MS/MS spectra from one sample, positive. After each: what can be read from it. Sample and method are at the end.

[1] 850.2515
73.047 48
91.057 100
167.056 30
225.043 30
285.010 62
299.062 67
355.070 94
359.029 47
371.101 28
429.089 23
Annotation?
Reads as siloxane background ion. RT 945 s.

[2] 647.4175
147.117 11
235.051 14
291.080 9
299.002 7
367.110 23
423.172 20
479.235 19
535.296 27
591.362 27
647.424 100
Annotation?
Fragments with one fitting formula: 147.117 C11H15+. RT 946 s.

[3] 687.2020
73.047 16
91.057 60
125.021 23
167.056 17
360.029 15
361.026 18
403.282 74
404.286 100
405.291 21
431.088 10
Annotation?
Fragments with one fitting formula: 167.056 C6H7N4O2+. RT 947 s.

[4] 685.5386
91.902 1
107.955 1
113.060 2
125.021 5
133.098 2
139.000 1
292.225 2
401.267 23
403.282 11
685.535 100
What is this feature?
Ranked ion formulas (unconfirmed): C41H74NaO6+ 0.23. Fragments with one fitting formula: 113.060 C6H9O2+. RT 953 s.

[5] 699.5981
71.086 21 (C5H11+)
73.029 10 (C3H5O2+)
77.006 12 (C2H5OS+)
85.101 19 (C6H13+)
105.001 100 (C3H5O2S+)
111.117 6 (C8H15+)
119.086 15 (C9H11+)
120.089 9
429.302 11
636.764 6
Identity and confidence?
Ion formula probably C42H83O5S+. RT 954 s.
Candidates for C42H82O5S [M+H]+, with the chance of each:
- octadecyl 3-(3-octadecoxy-3-oxopropyl)sulfinylpropanoate, CCCCCCCCCCCCCCCCCCOC(=O)CCS(=O)CCC(=O)OCCCCCCCCCCCCCCCCCC, p=0.15
- CCCCCCCCCCCCCCCCCCOC(=O)CCSCCC(=O)OCCCCCCCCCCCCCCCCCCO (in silico), p=0.05
- something else, p=0.80

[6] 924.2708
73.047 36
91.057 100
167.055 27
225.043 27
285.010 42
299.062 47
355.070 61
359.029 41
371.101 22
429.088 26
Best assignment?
Reads as siloxane background ion. RT 982 s.

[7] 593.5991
282.277 4
309.327 24 (C20H41N2+)
310.311 100 (C20H40NO+)
310.345 6
327.336 21 (C20H43N2O+)
443.078 3
593.594 11 (precursor)
Which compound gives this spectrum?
Tentatively CCCCCCCCCCCCCCCCCC(=O)NCCNC(=O)CCCCCCCCCCCCCCCCC or a related isomer (C38H76N2O2, [M+H]+). RT 995 s.
Candidates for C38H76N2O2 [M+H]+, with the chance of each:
- CCCCCCCCCCCCCCCCCC(=O)NCCNC(=O)CCCCCCCCCCCCCCCCC, p=0.44
- something else, p=0.56

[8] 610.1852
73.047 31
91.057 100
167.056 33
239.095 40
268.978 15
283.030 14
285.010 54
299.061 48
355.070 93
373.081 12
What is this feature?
Reads as siloxane background ion. RT 996 s.

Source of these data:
Mass spectrometer: Q Exactive
Run type: blank
Method: C18 chromatography, positive mode, Q Exactive
Data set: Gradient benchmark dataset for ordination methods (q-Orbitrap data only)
